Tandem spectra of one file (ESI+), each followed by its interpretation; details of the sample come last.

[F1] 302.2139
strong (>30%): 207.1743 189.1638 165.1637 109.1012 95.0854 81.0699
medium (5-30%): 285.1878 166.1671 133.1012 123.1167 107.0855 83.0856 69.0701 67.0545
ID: Ion formula probably C16H32NO2S+. Confidence 0.81. Observed at 4.3 min.
Peak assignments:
285.1878: C16H29O2S+ loss of NH3
207.1743: C14H23O+ loss of C2H9NOS
189.1638: C14H21+
165.1637: C12H21+
133.1012: C10H13+
123.1167: C9H15+
109.1012: C8H13+
107.0855: C8H11+
95.0854: C7H11+
83.0856: C6H11+
81.0699: C6H9+
69.0701: C5H9+
67.0545: C5H7+

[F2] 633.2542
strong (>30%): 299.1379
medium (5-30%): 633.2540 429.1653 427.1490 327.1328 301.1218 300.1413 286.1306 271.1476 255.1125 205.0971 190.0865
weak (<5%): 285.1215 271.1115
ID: Ion formula probably C33H37N4O9+. Confidence 0.66. Observed at 4.3 min.
Peak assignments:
633.2540: precursor
429.1653: C22H25N2O7+
427.1490: C22H23N2O7+
327.1328: C18H19N2O4+
301.1218: C21H17O2+
299.1379: C17H19N2O3+
271.1476: C21H19+
271.1115: C20H15O+
255.1125: C15H15N2O2+
205.0971: C11H13N2O2+
190.0865: C11H12NO2+

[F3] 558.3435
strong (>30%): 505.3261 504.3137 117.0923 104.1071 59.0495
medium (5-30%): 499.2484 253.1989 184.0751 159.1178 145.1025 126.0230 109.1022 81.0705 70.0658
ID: Ion formula probably C32H48NO7+. Confidence 0.56. Observed at 4.3 min.
Peak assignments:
504.3137: C32H42NO4+ loss of 3 H2O
184.0751: C12H10NO+
104.1071: C5H14NO+
81.0705: C6H9+
70.0658: C4H8N+
59.0495: C3H7O+

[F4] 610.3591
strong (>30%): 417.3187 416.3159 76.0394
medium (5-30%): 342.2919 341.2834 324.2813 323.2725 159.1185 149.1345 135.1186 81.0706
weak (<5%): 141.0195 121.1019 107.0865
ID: Tentatively CC(CCC(=O)NCC(=O)O)C1CCC2C3CCC4CC(OC5OC(C(=O)O)C(O)C(O)C5O)CCC4(C)C3CCC12C or a related isomer (C32H51NO10, [M+H]+). Confidence 0.58. Observed at 4.3 min.
Possible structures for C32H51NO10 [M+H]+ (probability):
CC(CCC(=O)NCC(=O)O)C1CCC2C3CCC4CC(OC5OC(C(=O)O)C(O)C(O)C5O)CCC4(C)C3CCC12C, p=58%
not listed, p=42%
Peak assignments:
416.3159: C26H42NO3+
341.2834: C24H37O+
323.2725: C24H35+
121.1019: C9H13+
81.0706: C6H9+
76.0394: C2H6NO2+

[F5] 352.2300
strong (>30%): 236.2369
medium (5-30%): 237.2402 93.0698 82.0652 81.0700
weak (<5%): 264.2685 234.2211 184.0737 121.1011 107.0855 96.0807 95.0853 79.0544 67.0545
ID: By mass alone: 93.0698 C7H9+, 82.0652 C5H8N+, 81.0700 C6H9+. Ranked ion formulas (unconfirmed): C20H34NO2S+ (score 0.22, explains 73%). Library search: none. Observed at 4.3 min.

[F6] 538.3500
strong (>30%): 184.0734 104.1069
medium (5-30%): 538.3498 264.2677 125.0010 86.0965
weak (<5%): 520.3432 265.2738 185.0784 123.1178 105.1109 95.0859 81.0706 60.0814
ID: Likely the lipid LPC 18:1;O (C26H52NO8P, [M+H]+). Confidence 0.89. Observed at 4.3 min.
Peak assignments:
538.3498: precursor
264.2677: C18H34N+
184.0734: C5H15NO4P+
104.1069: C5H14NO+
86.0965: C5H12N+

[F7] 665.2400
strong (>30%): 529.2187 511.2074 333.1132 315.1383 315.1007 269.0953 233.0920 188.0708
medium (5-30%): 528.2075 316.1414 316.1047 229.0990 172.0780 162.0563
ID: No formula scored well. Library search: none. Observed at 4.3 min.

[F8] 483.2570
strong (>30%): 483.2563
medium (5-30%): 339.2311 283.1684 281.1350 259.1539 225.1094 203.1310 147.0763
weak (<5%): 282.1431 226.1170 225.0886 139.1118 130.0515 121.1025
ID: Ion formula probably C23H40NaO9+. Observed at 4.3 min.
Peak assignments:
483.2563: precursor
281.1350: C13H22NaO5+
259.1539: C13H23O5+
225.1094: C10H18NaO4+
139.1118: C9H15O+

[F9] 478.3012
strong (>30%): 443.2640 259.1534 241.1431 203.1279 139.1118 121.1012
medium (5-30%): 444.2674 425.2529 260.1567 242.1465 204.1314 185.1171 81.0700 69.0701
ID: Ion formula probably C23H44NO9+. Observed at 4.3 min.
Peak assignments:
443.2640: C23H39O8+ loss of H2O + NH3
425.2529: C23H37O7+ loss of 2 H2O + NH3
259.1534: C13H23O5+
241.1431: C13H21O4+
203.1279: C10H19O4+
185.1171: C10H17O3+
139.1118: C9H15O+
121.1012: C9H13+
81.0700: C6H9+
69.0701: C5H9+

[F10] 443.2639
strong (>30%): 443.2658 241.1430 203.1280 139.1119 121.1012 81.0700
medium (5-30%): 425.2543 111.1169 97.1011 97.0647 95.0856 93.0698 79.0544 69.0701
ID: Ion formula probably C23H39O8+. Confidence 0.70. Observed at 4.3 min.
Peak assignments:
443.2658: precursor
425.2543: C23H37O7+ loss of H2O
241.1430: C13H21O4+
203.1280: C10H19O4+
139.1119: C9H15O+
121.1012: C9H13+
111.1169: C8H15+
97.1011: C7H13+
97.0647: C6H9O+
95.0856: C7H11+
93.0698: C7H9+
81.0700: C6H9+
79.0544: C6H7+
69.0701: C5H9+

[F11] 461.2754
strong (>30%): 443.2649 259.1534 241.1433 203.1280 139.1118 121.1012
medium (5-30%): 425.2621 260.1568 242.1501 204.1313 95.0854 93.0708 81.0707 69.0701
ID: Ion formula probably C23H41O9+. This ion alone may not settle the call. Confidence 0.55. Observed at 4.3 min.
Peak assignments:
443.2649: C23H39O8+ loss of H2O
259.1534: C13H23O5+
241.1433: C13H21O4+
203.1280: C10H19O4+
139.1118: C9H15O+
121.1012: C9H13+
95.0854: C7H11+
93.0708: C7H9+
81.0707: C6H9+
69.0701: C5H9+

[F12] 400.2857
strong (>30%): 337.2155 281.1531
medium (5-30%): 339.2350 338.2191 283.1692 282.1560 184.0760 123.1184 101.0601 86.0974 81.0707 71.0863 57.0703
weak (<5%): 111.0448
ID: C25H38NO3+; most likely C25H34O3 as [M+NH4]+. No structure assigned. Some main peaks are unassigned, so the spectrum may be mixed. Observed at 4.3 min.

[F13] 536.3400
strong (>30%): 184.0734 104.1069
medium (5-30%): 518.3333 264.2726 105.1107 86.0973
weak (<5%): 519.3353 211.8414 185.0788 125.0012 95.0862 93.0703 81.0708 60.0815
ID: By mass alone: 104.1069 C5H14NO+, 86.0973 C5H12N+. No formula scored well. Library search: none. Observed at 4.3 min.

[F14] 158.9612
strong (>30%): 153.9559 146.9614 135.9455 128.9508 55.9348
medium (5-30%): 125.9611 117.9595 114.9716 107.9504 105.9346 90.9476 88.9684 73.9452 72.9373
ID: Likely inorganic or metal-containing ion. Confidence 0.80. Observed at 4.4 min.

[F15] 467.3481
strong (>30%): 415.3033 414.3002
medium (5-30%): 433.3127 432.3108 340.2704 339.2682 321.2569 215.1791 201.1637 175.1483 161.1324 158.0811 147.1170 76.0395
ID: [M+NH4]+ of C26H43NO5; probably Glycoursodeoxycholic acid, CC(CCC(=O)NCC(=O)O)C1CCC2C3C(O)CC4CC(O)CCC4(C)C3CCC12C or a near isomer. Class: Steroids and steroid derivatives. Confidence 0.84. Observed at 4.4 min.
Peak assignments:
432.3108: C26H42NO4+ loss of H2O + NH3
414.3002: C26H40NO3+ loss of 2 H2O + NH3
339.2682: C24H35O+
321.2569: C24H33+
215.1791: C16H23+
201.1637: C15H21+
175.1483: C13H19+
161.1324: C12H17+
158.0811: C7H12NO3+
147.1170: C11H15+
76.0395: C2H6NO2+

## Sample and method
Species: Homo sapiens
Instrument: Q Exactive
Preparation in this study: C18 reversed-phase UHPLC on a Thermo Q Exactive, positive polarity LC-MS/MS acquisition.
Material: blood plasma
Method: C18 RP-UHPLC, positive mode, Q Exactive
Title: ONR HumanStudy
